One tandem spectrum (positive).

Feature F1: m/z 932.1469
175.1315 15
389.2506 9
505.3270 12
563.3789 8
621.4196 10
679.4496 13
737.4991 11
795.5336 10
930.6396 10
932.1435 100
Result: No formula scored well. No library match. Retention time: 10.9 min.

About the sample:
Source given for the study: environmental samples
Acquired on: maXis
Preparation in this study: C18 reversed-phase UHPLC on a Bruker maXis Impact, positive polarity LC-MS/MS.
Material: bacterial isolate
Setting: cave
Data set: Cave Bacteria Metabolic Profiling
Tags: Cave Bacteria
